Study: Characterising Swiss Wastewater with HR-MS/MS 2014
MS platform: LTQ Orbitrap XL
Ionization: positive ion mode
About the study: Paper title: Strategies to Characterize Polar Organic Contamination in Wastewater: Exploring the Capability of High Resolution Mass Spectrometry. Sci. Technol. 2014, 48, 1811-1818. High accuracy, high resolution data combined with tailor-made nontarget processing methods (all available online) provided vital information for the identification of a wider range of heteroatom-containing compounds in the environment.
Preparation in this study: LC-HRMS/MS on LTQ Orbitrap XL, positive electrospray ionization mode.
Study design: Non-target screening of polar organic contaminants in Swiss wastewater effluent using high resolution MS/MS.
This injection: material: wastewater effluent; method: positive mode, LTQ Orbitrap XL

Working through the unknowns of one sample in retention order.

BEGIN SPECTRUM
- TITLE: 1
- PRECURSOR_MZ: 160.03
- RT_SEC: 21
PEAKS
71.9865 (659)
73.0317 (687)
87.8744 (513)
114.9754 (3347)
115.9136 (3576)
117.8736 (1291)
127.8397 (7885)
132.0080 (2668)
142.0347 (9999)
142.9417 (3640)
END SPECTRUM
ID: Likely inorganic or metal-containing ion. (p = 0.65)

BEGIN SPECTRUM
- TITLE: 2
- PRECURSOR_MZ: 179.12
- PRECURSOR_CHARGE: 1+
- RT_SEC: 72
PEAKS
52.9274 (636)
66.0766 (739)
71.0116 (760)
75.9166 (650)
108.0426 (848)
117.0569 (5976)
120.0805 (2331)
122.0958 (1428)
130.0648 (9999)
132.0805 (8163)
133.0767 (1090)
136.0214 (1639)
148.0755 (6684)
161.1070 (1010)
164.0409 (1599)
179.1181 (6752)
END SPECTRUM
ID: Formula: undetermined. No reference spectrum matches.

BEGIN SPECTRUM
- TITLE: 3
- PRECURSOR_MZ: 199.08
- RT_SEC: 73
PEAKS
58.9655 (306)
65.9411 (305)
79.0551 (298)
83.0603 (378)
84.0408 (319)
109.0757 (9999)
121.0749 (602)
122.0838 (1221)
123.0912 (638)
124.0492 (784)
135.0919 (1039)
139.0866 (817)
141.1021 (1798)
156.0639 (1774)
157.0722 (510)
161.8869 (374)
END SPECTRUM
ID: Formula: undetermined. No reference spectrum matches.

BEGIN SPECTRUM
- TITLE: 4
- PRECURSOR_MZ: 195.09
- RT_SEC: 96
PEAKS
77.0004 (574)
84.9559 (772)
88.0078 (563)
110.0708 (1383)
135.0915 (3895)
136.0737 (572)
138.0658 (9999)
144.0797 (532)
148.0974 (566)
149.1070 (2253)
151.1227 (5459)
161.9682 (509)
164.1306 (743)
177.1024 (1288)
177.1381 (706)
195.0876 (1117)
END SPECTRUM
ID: Formula: undetermined. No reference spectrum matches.

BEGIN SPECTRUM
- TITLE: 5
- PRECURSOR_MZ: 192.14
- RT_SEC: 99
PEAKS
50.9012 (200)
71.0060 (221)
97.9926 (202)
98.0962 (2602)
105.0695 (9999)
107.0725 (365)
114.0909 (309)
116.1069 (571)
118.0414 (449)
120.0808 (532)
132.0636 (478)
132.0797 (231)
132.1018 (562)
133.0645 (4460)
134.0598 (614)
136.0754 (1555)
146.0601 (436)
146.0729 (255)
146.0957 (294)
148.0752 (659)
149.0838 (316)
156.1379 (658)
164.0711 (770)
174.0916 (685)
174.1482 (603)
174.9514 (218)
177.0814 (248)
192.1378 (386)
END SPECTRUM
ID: Formula: undetermined. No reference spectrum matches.

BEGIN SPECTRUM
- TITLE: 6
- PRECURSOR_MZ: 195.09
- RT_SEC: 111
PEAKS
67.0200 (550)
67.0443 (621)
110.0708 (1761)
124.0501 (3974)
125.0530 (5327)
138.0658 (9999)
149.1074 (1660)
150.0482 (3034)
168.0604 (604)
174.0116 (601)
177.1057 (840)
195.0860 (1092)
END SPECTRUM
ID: Formula: undetermined. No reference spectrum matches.

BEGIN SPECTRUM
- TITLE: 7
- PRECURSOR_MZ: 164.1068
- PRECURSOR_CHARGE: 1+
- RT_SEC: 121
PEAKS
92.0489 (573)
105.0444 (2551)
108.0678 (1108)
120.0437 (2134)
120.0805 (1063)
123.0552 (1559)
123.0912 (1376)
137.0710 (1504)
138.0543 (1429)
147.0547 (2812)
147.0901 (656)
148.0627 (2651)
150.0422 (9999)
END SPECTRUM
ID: Formula: undetermined. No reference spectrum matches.

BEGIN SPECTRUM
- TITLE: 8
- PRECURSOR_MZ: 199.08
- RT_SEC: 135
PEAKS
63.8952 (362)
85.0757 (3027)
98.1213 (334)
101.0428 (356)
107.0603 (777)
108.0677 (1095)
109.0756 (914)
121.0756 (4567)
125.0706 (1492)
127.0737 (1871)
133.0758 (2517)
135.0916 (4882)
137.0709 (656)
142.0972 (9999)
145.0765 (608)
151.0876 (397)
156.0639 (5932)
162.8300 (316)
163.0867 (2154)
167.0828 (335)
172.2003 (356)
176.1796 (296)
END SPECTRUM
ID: Formula: undetermined. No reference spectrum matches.

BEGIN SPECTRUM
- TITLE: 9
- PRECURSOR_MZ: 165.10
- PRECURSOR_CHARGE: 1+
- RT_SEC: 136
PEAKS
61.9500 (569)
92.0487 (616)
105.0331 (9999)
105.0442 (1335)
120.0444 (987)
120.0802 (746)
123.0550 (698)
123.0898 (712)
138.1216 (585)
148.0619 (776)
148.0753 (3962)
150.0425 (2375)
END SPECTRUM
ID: Formula: undetermined. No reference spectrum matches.

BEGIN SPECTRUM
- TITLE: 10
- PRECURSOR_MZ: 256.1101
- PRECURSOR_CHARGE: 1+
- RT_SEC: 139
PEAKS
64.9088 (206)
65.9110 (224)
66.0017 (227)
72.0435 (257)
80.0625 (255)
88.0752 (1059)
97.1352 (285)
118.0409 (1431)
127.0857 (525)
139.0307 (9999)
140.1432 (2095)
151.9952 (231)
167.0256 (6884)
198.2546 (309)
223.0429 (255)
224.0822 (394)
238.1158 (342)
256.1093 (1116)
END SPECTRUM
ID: Formula: undetermined. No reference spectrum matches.

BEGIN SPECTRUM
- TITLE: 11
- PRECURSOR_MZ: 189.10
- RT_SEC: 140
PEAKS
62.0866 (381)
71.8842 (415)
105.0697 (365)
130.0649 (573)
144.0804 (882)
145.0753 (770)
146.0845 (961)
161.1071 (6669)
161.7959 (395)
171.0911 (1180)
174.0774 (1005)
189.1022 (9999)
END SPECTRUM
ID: Formula: undetermined. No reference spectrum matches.

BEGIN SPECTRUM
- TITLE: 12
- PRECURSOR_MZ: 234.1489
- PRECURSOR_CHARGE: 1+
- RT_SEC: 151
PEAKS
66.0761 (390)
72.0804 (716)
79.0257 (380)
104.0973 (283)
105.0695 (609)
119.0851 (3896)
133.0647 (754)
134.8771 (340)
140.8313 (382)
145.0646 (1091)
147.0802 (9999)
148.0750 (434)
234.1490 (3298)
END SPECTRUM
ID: Formula: undetermined. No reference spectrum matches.

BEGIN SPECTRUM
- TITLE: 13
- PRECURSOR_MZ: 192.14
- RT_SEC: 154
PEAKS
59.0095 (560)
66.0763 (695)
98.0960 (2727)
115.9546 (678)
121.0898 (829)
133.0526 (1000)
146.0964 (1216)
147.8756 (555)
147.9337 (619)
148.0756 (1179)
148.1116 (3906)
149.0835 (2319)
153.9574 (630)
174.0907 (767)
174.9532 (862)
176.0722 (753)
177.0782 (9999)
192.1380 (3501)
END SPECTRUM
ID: Formula: undetermined. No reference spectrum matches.

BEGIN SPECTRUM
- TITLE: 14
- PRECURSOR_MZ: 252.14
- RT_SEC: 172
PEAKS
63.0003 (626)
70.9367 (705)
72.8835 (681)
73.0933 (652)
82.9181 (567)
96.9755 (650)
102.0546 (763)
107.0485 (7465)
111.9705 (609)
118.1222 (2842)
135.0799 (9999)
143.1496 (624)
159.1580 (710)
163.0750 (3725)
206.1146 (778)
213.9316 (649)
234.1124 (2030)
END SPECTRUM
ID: Formula: undetermined. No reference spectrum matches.

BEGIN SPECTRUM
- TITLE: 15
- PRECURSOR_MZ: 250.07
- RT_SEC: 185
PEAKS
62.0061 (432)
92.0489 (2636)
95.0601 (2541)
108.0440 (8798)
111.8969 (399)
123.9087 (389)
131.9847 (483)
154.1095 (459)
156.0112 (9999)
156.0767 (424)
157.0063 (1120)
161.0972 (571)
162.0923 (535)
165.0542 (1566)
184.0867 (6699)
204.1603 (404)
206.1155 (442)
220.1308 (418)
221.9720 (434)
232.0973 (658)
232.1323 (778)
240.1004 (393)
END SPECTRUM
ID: Formula: undetermined. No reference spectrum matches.
